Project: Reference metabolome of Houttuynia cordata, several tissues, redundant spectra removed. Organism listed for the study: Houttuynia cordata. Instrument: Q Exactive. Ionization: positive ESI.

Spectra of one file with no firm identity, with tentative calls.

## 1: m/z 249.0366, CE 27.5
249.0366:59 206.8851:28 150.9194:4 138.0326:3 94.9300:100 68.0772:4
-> Likely inorganic or metal-containing ion.

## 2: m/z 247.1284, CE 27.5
247.1289:23[precursor] 230.1021:13[C10H16NO5+ (loss of NH3)] 229.1191:1 184.0967:18[C9H14NO3+ (loss of CH5NO2)] 175.0388:2 163.0384:4 156.1018:5[C8H14NO2+ (loss of C2H5NO3)] 138.0912:2 135.0442:2 130.0498:13[C5H8NO3+] 127.0392:1 118.0864:60[C5H12NO2+] 111.0445:1 102.0557:2 97.0650:1 97.0289:1 93.0707:1 85.0651:2 85.0290:3 84.0813:1 84.0449:63[C4H6NO+] 81.0339:1 72.0814:100[C4H10N+ valine immonium] 70.0658:1 69.0342:2 67.0549:2 56.0503:3 55.0550:6[C4H7+]
-> [M+H]+ of C10H18N2O5, probably gamma-glutamylvaline, CC(C)C(NC(=O)CCC(N)C(=O)O)C(=O)O. Likely class: Carboxylic acids and derivatives.
Ranked candidates for C10H18N2O5 [M+H]+: 71% gamma-glutamylvaline, CC(C)C(NC(=O)CCC(N)C(=O)O)C(=O)O | 4% 2-amino-5-[[(1S)-1-carboxybutyl]amino]-5-oxopentanoic acid, CCCC(NC(=O)CCC(N)C(=O)O)C(=O)O | 25% something else

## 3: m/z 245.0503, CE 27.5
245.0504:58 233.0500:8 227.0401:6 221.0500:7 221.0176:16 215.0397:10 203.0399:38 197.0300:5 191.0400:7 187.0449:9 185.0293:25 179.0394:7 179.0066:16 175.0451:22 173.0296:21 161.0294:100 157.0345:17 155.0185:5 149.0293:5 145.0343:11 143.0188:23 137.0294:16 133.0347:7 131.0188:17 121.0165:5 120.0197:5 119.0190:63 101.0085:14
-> Mass differences fit C2H2O to 203.0399, C2H4O2 to 185.0293. Formula: undetermined. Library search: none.

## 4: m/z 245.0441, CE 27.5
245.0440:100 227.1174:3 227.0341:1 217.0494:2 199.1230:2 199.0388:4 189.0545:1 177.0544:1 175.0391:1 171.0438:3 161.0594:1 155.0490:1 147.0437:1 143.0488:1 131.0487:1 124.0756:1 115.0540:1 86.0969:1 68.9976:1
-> Mass differences fit H2O to 227.0341, CO to 217.0494, CH2O2 to 199.0388, C2H2O3 to 171.0438. By mass alone: 115.0540 C9H7+. Formula: undetermined. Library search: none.

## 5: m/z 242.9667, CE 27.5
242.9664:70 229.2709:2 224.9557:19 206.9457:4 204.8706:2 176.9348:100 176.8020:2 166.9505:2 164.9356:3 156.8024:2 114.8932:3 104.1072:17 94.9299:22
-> Likely inorganic or metal-containing ion.

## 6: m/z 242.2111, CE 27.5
242.2112:100[precursor] 224.2006:4[C14H26NO+ (loss of H2O)] 206.1903:1[C14H24N+ (loss of 2 H2O)] 198.1856:1[C12H24NO+ (loss of C2H4O)] 126.0913:2[C7H12NO+] 108.0811:1[C7H10N+] 100.0760:1[C5H10NO+] 98.0603:2[C5H8NO+] 96.0449:1[C5H6NO+] 95.0859:2[C7H11+] 94.0655:2[C6H8N+] 93.0702:1[C7H9+] 93.0577:1 88.0761:8[C4H10NO+] 85.1017:3[C6H13+] 83.0860:1[C6H11+] 82.0658:2[C5H8N+] 81.0704:3[C6H9+] 80.0499:1[C5H6N+] 79.0549:1[C6H7+] 72.0450:1[C3H6NO+] 71.0863:4[C5H11+] 70.0658:3[C4H8N+] 69.0705:1[C5H9+] 67.0549:2[C5H7+] 57.0707:4[C4H9+] 56.0502:1[C3H6N+] 55.0550:1[C4H7+]
-> Likely formula C14H27NO2 ([M+H]+, ion C14H28NO2+).

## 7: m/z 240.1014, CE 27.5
240.1016:8[precursor] 121.0285:100[C7H5O2+] 120.0809:7[C8H10N+] 111.0443:2 65.0393:1
-> Tentative composition C15H14NO2+.

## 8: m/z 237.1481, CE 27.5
237.1481:100[precursor] 219.1736:12 195.1378:48[C12H19O2+ (loss of C2H2O)] 179.1065:52[C11H15O2+ (loss of C3H6O)] 177.1270:20[C12H17O+ (loss of C2H4O2)] 161.0963:17[C11H13O+ (loss of C3H8O2)] 159.1166:24[C12H15+ (loss of C2H6O3)] 149.1323:21[C11H17+ (loss of C3H4O3)] 137.0961:20[C9H13O+] 136.0881:19[C9H12O+•] 133.1011:18[C10H13+] 121.1014:23[C9H13+] 119.0857:14[C9H11+] 111.0807:12[C7H11O+] 111.0443:20[C6H7O2+] 109.1015:27[C8H13+] 109.0649:12[C7H9O+] 107.0857:36[C8H11+] 105.0702:17[C8H9+] 97.0651:13[C6H9O+] 95.0860:25[C7H11+] 93.0703:22[C7H9+] 83.0861:42[C6H11+] 83.0497:41[C5H7O+] 81.0704:19[C6H9+] 69.0705:15[C5H9+] 67.0548:15[C5H7+] 55.0550:27[C4H7+]
-> Likely formula C14H20O3 ([M+H]+, ion C14H21O3+).

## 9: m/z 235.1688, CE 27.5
235.1686:100[precursor] 179.1066:2 123.0440:3 119.0856:1 109.0285:82[C6H5O2+] 105.0702:1 95.0860:1 95.0496:1 93.0702:1 91.0546:1 86.0969:6 85.1017:1 81.0705:2 81.0340:22[C5H5O+] 79.0548:1 71.0861:1 69.0705:4[C5H9+] 67.0549:3 57.0706:4[C4H9+] 55.0549:1 53.0393:5[C4H5+] 53.0029:2
-> Probably FA 15:4, C15H22O2, as [M+H]+.

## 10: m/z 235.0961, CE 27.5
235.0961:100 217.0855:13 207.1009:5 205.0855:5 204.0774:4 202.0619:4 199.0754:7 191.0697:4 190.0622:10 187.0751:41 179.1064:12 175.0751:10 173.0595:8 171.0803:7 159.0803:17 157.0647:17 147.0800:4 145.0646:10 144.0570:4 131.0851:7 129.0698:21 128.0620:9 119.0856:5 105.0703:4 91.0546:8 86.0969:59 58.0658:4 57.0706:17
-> Mass differences fit H2O to 217.0855, 2 H2O to 199.0754, C2H4O2 to 175.0751, CH2O2 + H2O to 171.0803. By mass alone: 131.0851 C10H11+, 129.0698 C10H9+, 119.0856 C9H11+, 105.0703 C8H9+, 91.0546 C7H7+, 86.0969 C5H12N+, 58.0658 C3H8N+. Possible markers: 86.0969 (leucine or isoleucine immonium). Formula: undetermined. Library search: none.

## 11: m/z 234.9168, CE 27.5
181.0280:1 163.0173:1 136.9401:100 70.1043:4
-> Likely inorganic or metal-containing ion.

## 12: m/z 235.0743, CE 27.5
235.0747:49[precursor] 218.0477:9[C8H12NO4S+ (loss of NH3)] 217.0639:15[C8H13N2O3S+ (loss of H2O)] 191.0846:68[C7H15N2O2S+ (loss of CO2)] 179.1069:5 174.0582:11[C7H12NO2S+ (loss of CH3NO2)] 164.0374:27[C5H10NO3S+ (loss of C3H5NO)] 149.0742:66[C5H13N2OS+ (loss of C3H2O3)] 147.0108:38[C5H7O3S+ (loss of C3H8N2O)] 146.0268:30[C5H8NO2S+ (loss of C3H7NO2)] 132.0476:18[C5H10NOS+] 131.0637:14[C5H11N2S+] 129.0004:15[C5H5O2S+] 120.0479:82[C4H10NOS+] 114.0551:100[C5H8NO2+] 114.0376:17[C5H8NS+] 104.0167:5[C3H6NOS+] 103.0215:55[C4H7OS+] 102.0375:30[C4H8NS+] 87.0081:40[C3H3O3+] 86.0970:11[C5H12N+] 86.0605:11[C4H8NO+] 78.0378:31[C2H8NS+] 72.0450:29[C3H6NO+] 70.0984:5 70.0943:5 61.0114:71[C2H5S+] 57.0706:7[C4H9+]
-> Likely formula C8H14N2O4S ([M+H]+, ion C8H15N2O4S+).
Ranked candidates for C8H14N2O4S [M+H]+: 13% NCCC(=O)NCCSC(=O)CC(=O)O (in silico) | 87% something else

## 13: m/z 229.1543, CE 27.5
229.1543:100[precursor] 215.0028:1 170.0815:1[C8H12NO3+ (loss of C3H9N)] 163.0389:1 142.0861:28[C7H12NO2+ (loss of C4H9NO)] 126.0914:1 124.0756:3[C7H10NO+] 119.0189:1 116.0706:1 114.0913:1 114.0550:3[C5H8NO2+] 96.0811:1 72.0816:1 70.0658:31[C4H8N+] 69.9640:1 68.0501:1 60.0816:6[C3H10N+] 59.0738:1 58.0659:5[C3H8N+] 55.0186:1
-> [M]+ of C11H21N2O3; best candidate, uncertain: Tmap, CC(C(=O)N1CCCC1C(=O)[O-])[N+](C)(C)C. Likely class: Carboxylic acids and derivatives.
Ranked candidates for C11H20N2O3 [M]+: 70% Tmap, CC(C(=O)N1CCCC1C(=O)[O-])[N+](C)(C)C | 30% something else

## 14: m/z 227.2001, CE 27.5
227.2001:100[precursor] 121.1015:2[C9H13+] 111.0807:1[C7H11O+] 109.1014:2[C8H13+] 107.0856:2[C8H11+] 101.0600:1[C5H9O2+] 100.1122:3 97.1014:2[C7H13+] 97.0651:17[C6H9O+] 95.0859:4[C7H11+] 93.0703:5[C7H9+] 91.0546:1[C7H7+] 87.0445:11[C4H7O2+] 85.1016:2[C6H13+] 85.0652:1[C5H9O+] 85.0288:2[C4H5O2+] 83.0861:4[C6H11+] 83.0496:4[C5H7O+] 81.0705:4[C6H9+] 79.0548:6[C6H7+] 73.0290:4[C3H5O2+] 71.0862:3[C5H11+] 71.0498:9[C4H7O+] 69.0706:8[C5H9+] 67.0549:13[C5H7+] 57.0707:7[C4H9+] 57.0342:3[C3H5O+] 55.0550:8[C4H7+]
-> Tentative composition C14H27O2+. The call may need more than this one scan.

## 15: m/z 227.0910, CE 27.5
227.0909:27[precursor] 209.0806:24[C11H13O4+ (loss of H2O)] 181.0493:100[C9H9O4+ (loss of C2H6O)] 177.0546:10[C10H9O3+ (loss of CH6O2)] 173.0808:5[C8H13O4+ (loss of C3H2O)] 171.0654:6[C8H11O4+ (loss of C3H4O)] 167.0703:5[C9H11O3+ (loss of C2H4O2)] 155.0701:69[C8H11O3+ (loss of C3H4O2)] 153.0906:8[C9H13O2+ (loss of C2H2O3)] 140.0466:49[C7H8O3+•] 133.1011:8 127.0752:5[C7H11O2+] 123.0441:9[C7H7O2+] 121.1012:5[C9H13+] 121.0649:10[C8H9O+] 107.0856:5[C8H11+] 100.1124:11 99.0808:8[C6H11O+] 97.0651:7[C6H9O+] 95.0860:5[C7H11+] 95.0495:25[C6H7O+] 93.0703:8[C7H9+] 91.0546:5[C7H7+] 85.0288:6[C4H5O2+] 73.0291:37[C3H5O2+] 71.0499:5[C4H7O+] 65.0393:7[C5H5+] 55.0186:6[C3H3O+]
-> [M+H]+ of C11H14O5; best candidate, uncertain: COc1cc(C(=O)CCO)cc(OC)c1O.
Ranked candidates for C11H14O5 [M+H]+: 65% COc1cc(C(=O)CCO)cc(OC)c1O | 35% something else

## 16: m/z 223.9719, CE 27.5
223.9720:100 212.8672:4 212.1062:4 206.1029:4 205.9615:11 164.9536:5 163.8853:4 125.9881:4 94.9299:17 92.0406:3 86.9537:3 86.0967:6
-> Likely inorganic or metal-containing ion.

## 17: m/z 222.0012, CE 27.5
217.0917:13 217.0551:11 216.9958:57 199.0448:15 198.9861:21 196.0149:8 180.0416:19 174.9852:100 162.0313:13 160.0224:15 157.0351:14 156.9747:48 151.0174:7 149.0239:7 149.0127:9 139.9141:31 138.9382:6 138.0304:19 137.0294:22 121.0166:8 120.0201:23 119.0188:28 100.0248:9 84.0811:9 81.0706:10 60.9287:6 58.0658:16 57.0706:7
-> Formula: undetermined. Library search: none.

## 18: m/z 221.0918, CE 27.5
221.0917:21[precursor] 204.0650:4[C11H10NO3+ (loss of NH3)] 203.0811:40[C11H11N2O2+ (loss of H2O)] 186.0548:2 185.0709:2 176.0901:1 176.0705:2 175.0864:100[C10H11N2O+ (loss of CH2O2)] 159.0913:1 158.0599:72[C10H8NO+ (loss of CH5NO2)] 157.0759:51[C10H9N2+ (loss of CH2O2 + H2O)] 148.0756:3 132.0443:39[C8H6NO+ (loss of C3H7NO2)] 131.0684:1 130.0651:79[C9H8N+ (loss of C2H5NO3)] 120.0810:1 115.0541:2 94.0656:4 82.0293:2
-> [M+H]+ of C11H12N2O3; best candidate, uncertain: Oxindolylalanine, NC(CC1C(=O)Nc2ccccc21)C(=O)O.
Ranked candidates for C11H12N2O3 [M+H]+: 64% Oxindolylalanine, NC(CC1C(=O)Nc2ccccc21)C(=O)O | 4% O=C(O)C1CC2c3ccccc3NOC2N1 | 4% 2-(3-amino-2-oxo-3,4-dihydro-1H-quinolin-4-yl)acetic acid, NC1C(=O)Nc2ccccc2C1CC(=O)O | 3% O=C(O)C1CC2(O)c3ccccc3NC2N1 | 25% something else

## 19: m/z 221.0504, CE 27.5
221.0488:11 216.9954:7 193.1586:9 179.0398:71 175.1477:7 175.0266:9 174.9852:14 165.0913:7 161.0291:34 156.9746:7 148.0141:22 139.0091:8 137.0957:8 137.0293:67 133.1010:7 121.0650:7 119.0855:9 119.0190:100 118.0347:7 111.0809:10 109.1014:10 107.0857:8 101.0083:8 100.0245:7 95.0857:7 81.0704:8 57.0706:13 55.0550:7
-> Mass differences fit C2H2O to 179.0398, C2H4O2 to 161.0291. By mass alone: 57.0706 C4H9+. Formula: undetermined. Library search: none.
